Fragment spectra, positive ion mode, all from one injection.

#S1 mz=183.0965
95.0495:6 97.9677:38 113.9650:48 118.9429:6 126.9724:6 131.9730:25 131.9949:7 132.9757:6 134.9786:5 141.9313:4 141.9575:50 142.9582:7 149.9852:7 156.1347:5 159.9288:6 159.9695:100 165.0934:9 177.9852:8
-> Likely inorganic or metal-containing ion. (p = 0.80). Retention time: 690 s.

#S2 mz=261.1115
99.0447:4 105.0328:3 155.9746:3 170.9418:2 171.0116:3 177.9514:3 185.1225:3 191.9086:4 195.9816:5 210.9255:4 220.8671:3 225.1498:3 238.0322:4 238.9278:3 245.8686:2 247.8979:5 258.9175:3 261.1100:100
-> Best ion formula, uncertain: C15H17O4+. This scan alone may not settle the call. Retention time: 692 s.

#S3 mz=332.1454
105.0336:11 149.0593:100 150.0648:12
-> Unassigned. Retention time: 693 s.

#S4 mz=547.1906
233.0847:7[C10H17O4S+] 234.0847:9 262.8846:7 270.3185:7 337.1054:100 338.1133:22 342.9281:7 358.0364:7[C17H12NO6S+] 372.9552:7 425.3940:8 442.8692:7 450.8820:9 451.0462:16 504.1548:7 524.3956:8 526.7576:7 526.9623:7 527.9893:8
-> Best ion formula, uncertain: C30H31N2O6S+. (p = 0.57). Retention time: 696 s.

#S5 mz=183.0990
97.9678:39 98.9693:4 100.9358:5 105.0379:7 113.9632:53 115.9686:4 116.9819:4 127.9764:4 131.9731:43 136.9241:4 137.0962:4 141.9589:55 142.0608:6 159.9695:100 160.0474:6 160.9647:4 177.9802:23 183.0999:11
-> Likely inorganic or metal-containing ion. (p = 0.80). Retention time: 697 s.

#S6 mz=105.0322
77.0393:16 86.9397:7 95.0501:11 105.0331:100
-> Composition C7H5O+; not identified further. Retention time: 697 s.

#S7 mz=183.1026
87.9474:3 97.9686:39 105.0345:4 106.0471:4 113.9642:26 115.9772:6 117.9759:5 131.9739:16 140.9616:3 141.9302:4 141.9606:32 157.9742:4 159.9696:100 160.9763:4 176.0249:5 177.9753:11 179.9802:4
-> Likely inorganic or metal-containing ion. (p = 0.80). Retention time: 699 s.

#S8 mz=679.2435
105.0318:10[C5H3N3+•] 163.0742:11[C10H11O2+] 233.0782:5 261.0404:5 284.8670:7 337.0600:11 337.1029:73 338.1040:13 343.1439:5 365.0903:6 365.1345:100 366.1363:24 480.7080:6 558.8373:5 579.9730:5 597.9616:7 599.9977:6 603.8035:5
-> Best ion formula, uncertain: C35H35N8O5S+. (p = 0.63). Retention time: 706 s.
Chance of each structure for C35H34N8O5S [M+H]+: 0.21 [C-]#[N+]C(=Cc1cc2c(s1)-c1ccc(N(C)CCOC(=O)NCc3ccc(COc4nc(N)nc5nc[nH]c45)cc3)cc1C2(C)C)C(=O)OC; 0.11 COC(=O)C(C#N)=Cc1cc2c(s1)-c1ccc(N(C)CCOC(=O)NCc3ccc(COc4nc(N)nc5nc[nH]c45)cc3)cc1C2(C)C; 0.68 something else

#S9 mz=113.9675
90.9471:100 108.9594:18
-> Likely inorganic or metal-containing ion. This scan alone may not settle the call. (p = 0.66). Retention time: 716 s.

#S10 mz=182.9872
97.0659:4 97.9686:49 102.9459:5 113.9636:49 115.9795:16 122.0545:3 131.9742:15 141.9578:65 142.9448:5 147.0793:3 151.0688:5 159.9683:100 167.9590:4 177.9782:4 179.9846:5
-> Likely inorganic or metal-containing ion. (p = 0.80). Retention time: 720 s.

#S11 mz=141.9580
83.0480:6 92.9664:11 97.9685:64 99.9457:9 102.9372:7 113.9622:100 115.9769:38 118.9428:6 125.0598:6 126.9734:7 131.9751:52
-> Likely inorganic or metal-containing ion. (p = 0.80). Retention time: 723 s.

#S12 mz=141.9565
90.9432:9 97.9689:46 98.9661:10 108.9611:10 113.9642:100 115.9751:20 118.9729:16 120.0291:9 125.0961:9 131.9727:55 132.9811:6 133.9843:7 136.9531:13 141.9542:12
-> Likely inorganic or metal-containing ion. (p = 0.80). Retention time: 724 s.

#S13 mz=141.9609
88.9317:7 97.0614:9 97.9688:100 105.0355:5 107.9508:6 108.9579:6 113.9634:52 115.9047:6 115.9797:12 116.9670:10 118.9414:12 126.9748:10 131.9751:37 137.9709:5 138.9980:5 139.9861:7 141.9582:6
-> Likely inorganic or metal-containing ion. (p = 0.80). Retention time: 730 s.

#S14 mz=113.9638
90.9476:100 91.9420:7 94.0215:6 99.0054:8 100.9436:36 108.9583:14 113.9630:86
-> Likely inorganic or metal-containing ion. (p = 0.80). Retention time: 731 s.

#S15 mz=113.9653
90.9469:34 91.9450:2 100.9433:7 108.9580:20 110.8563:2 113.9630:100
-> Likely inorganic or metal-containing ion. This scan alone may not settle the call. (p = 0.69). Retention time: 734 s.

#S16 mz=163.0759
95.0524:5 105.0338:62[C7H5O+ loss of C3H6O] 126.9529:8 133.9719:9 136.0709:8 139.9867:6 149.0420:11 163.0752:100[C10H11O2+ (precursor)]
-> C10H11O2+; most likely C10H10O2 as [M+H]+. No structure assigned. (p = 0.85). Retention time: 740 s.
Chance of each structure for C10H10O2 [M+H]+: 0.44 Benzoylacetone, CC(=O)CC(=O)c1ccccc1; 0.09 Allyl benzoate, C=CCOC(=O)c1ccccc1; 0.08 1-(7-methoxycyclohepta-1,3,4,6-tetraen-1-yl)ethanone, COC1=CC=C=CC=C1C(C)=O; 0.39 something else

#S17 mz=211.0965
79.0550:5[C6H7+ (piece *c1ccccc1)] 105.0328:25[C7H5O+ benzoyl] 113.9611:3 149.0585:100[C9H9O2+ (piece *CCOC(=O)c1ccccc1)] 150.0635:23 168.9581:5 176.9839:5 186.9619:4 192.1122:5 211.0992:7
-> Likely 2-(2-Hydroxyethoxy)ethyl benzoate, O=C(OCCOCCO)c1ccccc1 (C11H14O4, [M+H]+). Likely class: Benzene and substituted derivatives. This scan alone may not settle the call. (p = 0.76). Retention time: 760 s.
Chance of each structure for C11H14O4 [M+H]+: 0.76 2-(2-Hydroxyethoxy)ethyl benzoate, O=C(OCCOCCO)c1ccccc1; 0.24 something else

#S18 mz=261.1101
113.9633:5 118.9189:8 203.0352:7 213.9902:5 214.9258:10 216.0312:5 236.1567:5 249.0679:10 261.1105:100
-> Composition C13H18NaO4+; not identified further. Another ion of the same compound would help confirm this. Retention time: 766 s.

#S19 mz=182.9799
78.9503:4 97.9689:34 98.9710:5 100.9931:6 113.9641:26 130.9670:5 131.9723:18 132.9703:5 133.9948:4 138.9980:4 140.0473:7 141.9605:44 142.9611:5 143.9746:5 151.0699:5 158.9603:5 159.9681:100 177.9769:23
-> Likely inorganic or metal-containing ion. (p = 0.80). Retention time: 773 s.

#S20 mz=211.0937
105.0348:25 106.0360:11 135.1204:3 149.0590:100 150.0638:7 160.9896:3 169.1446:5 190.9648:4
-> Best ion formula, uncertain: C9H16NaO4+. The call may need more than this one scan. Retention time: 777 s.

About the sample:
Organism: Homo sapiens
Mass spectrometer: maXis
Material: feces
Title: Danone fermentation study
Keywords: fecal, fermentation, fermented foods
